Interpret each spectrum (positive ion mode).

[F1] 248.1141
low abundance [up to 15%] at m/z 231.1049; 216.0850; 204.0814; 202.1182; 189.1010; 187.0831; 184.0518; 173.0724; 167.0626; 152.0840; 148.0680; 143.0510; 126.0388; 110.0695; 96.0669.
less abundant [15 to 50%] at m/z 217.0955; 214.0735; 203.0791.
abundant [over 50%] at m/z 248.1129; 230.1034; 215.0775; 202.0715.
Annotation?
Precursor loses H2O to 230.1034, C2H6O to 202.0715. tR 0.7 min.

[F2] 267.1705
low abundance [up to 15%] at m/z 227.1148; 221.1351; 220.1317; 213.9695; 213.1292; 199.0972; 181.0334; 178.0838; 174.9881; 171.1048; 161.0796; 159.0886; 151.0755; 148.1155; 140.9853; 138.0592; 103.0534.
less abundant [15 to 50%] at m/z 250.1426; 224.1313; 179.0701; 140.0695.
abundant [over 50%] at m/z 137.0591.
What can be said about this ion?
C14H23N2O3+; most likely C14H22N2O3 as [M+H]+. No structure assigned. Likely class: Phenols. Confidence 0.77. tR 0.9 min.
Fragment ions: 103.0534 C8H7+; 137.0591 C8H9O2+; 140.0695 C7H10NO2+; 151.0755 C9H11O2+; 179.0701 C10H11O3+ (loss of C4H12N2); 220.1317 C13H18NO2+ (loss of CH5NO); 250.1426 C14H20NO3+ (loss of NH3)
Possible structures for C14H22N2O3 [M+H]+ (probability): COc1cc(CCC(=O)NCCCCN)ccc1O, p=0.22; something else, p=0.78

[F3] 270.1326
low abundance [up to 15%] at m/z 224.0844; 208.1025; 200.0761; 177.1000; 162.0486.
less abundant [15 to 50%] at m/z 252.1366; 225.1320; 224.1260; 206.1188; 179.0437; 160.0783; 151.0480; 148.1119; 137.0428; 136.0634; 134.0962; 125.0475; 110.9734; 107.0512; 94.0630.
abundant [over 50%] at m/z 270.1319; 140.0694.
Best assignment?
Precursor loses CH2O2 to 224.1260. Ranked ion formulas (unconfirmed): C13H20NO5+ (50% of fragment height). The first would be C13H19NO5 as [M+H]+. Assuming C13H20NO5+: peaks explained: 224.1260 C12H18NO3+, 148.1119 C10H14N+, 140.0694 C7H10NO2+, 137.0428 C4H9O5+, 134.0962 C9H12N+. tR 0.8 min.

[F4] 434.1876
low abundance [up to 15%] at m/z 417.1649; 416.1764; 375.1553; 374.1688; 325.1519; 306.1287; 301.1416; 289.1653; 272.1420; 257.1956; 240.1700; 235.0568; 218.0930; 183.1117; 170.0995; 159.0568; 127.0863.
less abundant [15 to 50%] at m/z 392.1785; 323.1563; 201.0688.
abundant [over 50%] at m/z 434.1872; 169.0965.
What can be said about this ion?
C17H32N5O4S2+; most likely C17H31N5O4S2 as [M+H]+. No structure assigned. This scan alone may not settle the call. Confidence 0.81. tR 0.4 min.
Fragment ions: 127.0863 C6H11N2O+; 169.0965 C8H13N2O2+; 183.1117 C9H15N2O2+; 240.1700 C12H22N3O2+; 257.1956 C12H25N4O2+; 272.1420 C12H22N3O2S+; 301.1416 C13H23N3O3S+•; 306.1287 C12H24N3O2S2+; 323.1563 C12H27N4O2S2+; 325.1519 C15H25N4S2+; 374.1688 C15H28N5O2S2+ (loss of C2H4O2); 392.1785 C15H30N5O3S2+ (loss of C2H2O); 416.1764 C17H30N5O3S2+ (loss of H2O); 434.1872 C17H32N5O4S2+ (precursor)

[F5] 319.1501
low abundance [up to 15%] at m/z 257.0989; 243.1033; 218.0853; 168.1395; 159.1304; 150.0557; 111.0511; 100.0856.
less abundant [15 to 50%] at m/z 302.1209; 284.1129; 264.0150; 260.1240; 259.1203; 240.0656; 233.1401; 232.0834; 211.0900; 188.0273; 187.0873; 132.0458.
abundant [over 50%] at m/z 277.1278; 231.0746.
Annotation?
C14H19N6O3+; most likely C14H18N6O3 as [M+H]+. No structure assigned. This scan alone may not settle the call. Confidence 0.70. tR 1.8 min.
Fragment ions: 100.0856 C4H10N3+; 231.0746 C12H11N2O3+ (loss of C2H8N4); 233.1401 C12H17N4O+ (loss of C2H2N2O2); 277.1278 C13H17N4O3+ (loss of CH2N2); 284.1129 C14H14N5O2+ (loss of H2O + NH3); 302.1209 C14H16N5O3+ (loss of NH3)

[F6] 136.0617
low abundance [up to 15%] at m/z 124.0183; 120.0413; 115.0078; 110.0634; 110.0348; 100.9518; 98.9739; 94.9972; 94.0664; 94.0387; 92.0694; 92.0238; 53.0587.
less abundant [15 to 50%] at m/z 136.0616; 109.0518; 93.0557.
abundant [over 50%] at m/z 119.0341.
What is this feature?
Precursor loses NH3 to 119.0341, HNCO to 93.0557. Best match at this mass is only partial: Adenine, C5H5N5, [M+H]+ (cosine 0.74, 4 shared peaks). tR 0.3 min.

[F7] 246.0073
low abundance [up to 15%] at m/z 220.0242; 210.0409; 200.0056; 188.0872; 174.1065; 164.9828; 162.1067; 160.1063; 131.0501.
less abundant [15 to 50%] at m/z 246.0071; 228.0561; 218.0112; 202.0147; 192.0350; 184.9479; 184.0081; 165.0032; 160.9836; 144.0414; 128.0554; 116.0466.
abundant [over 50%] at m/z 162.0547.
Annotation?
Precursor loses CO to 218.0112. tR 1.9 min.

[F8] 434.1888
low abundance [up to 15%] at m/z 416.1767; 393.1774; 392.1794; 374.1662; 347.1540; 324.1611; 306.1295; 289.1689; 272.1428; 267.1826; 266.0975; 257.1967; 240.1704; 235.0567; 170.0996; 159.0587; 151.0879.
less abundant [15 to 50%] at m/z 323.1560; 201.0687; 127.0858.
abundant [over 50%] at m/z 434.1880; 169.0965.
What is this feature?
C17H32N5O4S2+; most likely C17H31N5O4S2 as [M+H]+. No structure assigned. Likely class: Carboxylic acids and derivatives. Confidence 0.83. tR 0.4 min.
Fragment ions: 127.0858 C6H11N2O+; 159.0587 C6H11N2OS+; 169.0965 C8H13N2O2+; 240.1704 C12H22N3O2+; 257.1967 C12H25N4O2+; 266.0975 C9H20N3O2S2+; 267.1826 C10H27N4O2S+; 289.1689 C12H25N4O2S+; 306.1295 C12H24N3O2S2+; 323.1560 C12H27N4O2S2+; 374.1662 C15H28N5O2S2+ (loss of C2H4O2); 392.1794 C15H30N5O3S2+ (loss of C2H2O); 416.1767 C17H30N5O3S2+ (loss of H2O); 434.1880 C17H32N5O4S2+ (precursor)

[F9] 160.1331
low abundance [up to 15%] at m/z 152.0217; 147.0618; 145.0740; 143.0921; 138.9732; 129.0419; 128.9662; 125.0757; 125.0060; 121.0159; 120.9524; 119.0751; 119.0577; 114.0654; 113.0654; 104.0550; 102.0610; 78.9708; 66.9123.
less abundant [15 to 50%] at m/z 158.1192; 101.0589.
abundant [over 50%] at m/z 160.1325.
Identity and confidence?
Ion formula probably C8H18NO2+. tR 0.3 min.

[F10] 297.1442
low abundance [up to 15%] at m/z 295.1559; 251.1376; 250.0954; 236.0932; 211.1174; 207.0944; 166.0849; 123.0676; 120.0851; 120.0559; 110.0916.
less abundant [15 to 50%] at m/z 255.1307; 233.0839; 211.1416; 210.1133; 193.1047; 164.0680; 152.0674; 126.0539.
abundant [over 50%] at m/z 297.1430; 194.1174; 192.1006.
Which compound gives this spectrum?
Precursor loses CH2O2 to 251.1376. Ranked ion formulas (unconfirmed): C14H21N2O5+ (73% of fragment height). The first would be C14H20N2O5 as [M+H]+. Assuming C14H21N2O5+: main product ions: 255.1307 C12H19N2O4+, 251.1376 C13H19N2O3+, 211.1416 C11H19N2O2+, 194.1174 C11H16NO2+, 192.1006 C11H14NO2+, 166.0849 C9H12NO2+, 126.0539 C6H8NO2+. tR 0.5 min.

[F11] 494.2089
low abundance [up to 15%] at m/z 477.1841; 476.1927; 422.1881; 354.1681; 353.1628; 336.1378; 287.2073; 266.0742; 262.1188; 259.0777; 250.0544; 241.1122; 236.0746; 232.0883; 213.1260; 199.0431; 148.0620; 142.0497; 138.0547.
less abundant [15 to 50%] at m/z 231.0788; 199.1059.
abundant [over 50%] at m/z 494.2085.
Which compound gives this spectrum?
Small ions: 142.0497 C6H8NO3+. Ranked ion formulas (unconfirmed): C27H32N3O4S+ (95% of fragment height). tR 0.4 min.

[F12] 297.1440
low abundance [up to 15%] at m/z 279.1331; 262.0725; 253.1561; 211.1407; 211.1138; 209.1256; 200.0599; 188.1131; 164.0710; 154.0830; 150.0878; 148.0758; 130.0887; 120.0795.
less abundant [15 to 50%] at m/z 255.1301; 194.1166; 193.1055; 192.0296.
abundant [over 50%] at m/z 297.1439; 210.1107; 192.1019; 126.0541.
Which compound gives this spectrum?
Ion formula probably C14H21N2O5+. Confidence 0.68. tR 0.6 min.
Fragment ions: 120.0795 C8H10N+; 126.0541 C6H8NO2+; 148.0758 C9H10NO+; 164.0710 C9H10NO2+; 192.1019 C11H14NO2+; 194.1166 C11H16NO2+; 210.1107 C11H16NO3+ (loss of C3H5NO2); 279.1331 C14H19N2O4+ (loss of H2O); 297.1439 C14H21N2O5+ (precursor)
Possible structures for C14H20N2O5 [M+H]+ (probability): CC(=O)NC(CCCCn1cc(O)c(=O)cc1C)C(=O)O (in silico), p=0.09; CC(=O)NC(CCCCn1ccc(=O)c(O)c1C)C(=O)O (in silico), p=0.04; something else, p=0.87

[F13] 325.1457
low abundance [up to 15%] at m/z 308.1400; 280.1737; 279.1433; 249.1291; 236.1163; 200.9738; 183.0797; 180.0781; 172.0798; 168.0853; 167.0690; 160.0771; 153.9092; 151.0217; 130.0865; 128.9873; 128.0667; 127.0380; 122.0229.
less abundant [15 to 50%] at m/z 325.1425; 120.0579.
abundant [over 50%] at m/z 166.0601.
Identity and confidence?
No confident match or formula. tR 1.0 min.

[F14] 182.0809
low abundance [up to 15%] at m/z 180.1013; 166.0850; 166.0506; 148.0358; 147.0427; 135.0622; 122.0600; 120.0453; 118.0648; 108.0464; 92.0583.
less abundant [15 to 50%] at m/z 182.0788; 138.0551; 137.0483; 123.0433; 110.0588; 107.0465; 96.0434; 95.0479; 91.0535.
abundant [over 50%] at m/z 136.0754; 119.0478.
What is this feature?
Likely Tyrosine, NC(Cc1ccc(O)cc1)C(=O)O (C9H11NO3, [M+H]+). Confidence 0.80. tR 0.4 min.
Fragment ions: 91.0535 C7H7+ benzyl/tropylium; 95.0479 C6H7O+ (piece *c1ccc(O)cc1); 96.0434 C5H6NO+ (loss of C4H6O2); 110.0588 C6H8NO+ (loss of C3H4O2); 118.0648 C8H8N+ (loss of CH2O2 + H2O); 119.0478 C8H7O+ (loss of CH5NO2); 122.0600 C7H8NO+ (loss of C2H4O2); 123.0433 C7H7O2+ (loss of C2H5NO); 136.0754 C8H10NO+ tyrosine immonium; 138.0551 C7H8NO2+ (loss of C2H4O); 147.0427 C9H7O2+ (loss of H2O + NH3); 182.0788 C9H12NO3+ (precursor)
Possible structures for C9H11NO3 [M+H]+ (probability): Tyrosine, NC(Cc1ccc(O)cc1)C(=O)O, p=0.80; something else, p=0.20

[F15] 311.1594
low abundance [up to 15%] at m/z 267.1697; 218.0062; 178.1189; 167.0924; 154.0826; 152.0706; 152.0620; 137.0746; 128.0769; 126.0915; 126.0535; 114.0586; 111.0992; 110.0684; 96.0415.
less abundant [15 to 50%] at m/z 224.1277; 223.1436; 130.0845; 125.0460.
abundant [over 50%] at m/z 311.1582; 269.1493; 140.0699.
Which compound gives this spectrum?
Ion formula probably C15H23N2O5+. Confidence 0.52. tR 0.9 min.
Fragment ions: 125.0460 C6H7NO2+•; 126.0535 C6H8NO2+; 126.0915 C7H12NO+; 130.0845 C6H12NO2+; 140.0699 C7H10NO2+; 152.0620 C12H8+•; 152.0706 C8H10NO2+; 167.0924 C9H13NO2+•; 223.1436 C12H19N2O2+ (loss of C3H4O3); 224.1277 C12H18NO3+ (loss of C3H5NO2); 267.1697 C14H23N2O3+ (loss of CO2); 269.1493 C13H21N2O4+ (loss of C2H2O); 311.1582 C15H23N2O5+ (precursor)

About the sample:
Source: Mus musculus
Mass spectrometer: maXis
Preparation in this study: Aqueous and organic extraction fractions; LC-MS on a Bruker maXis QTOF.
Extract: aqueous
Material: stool
Project: Mouse dataset
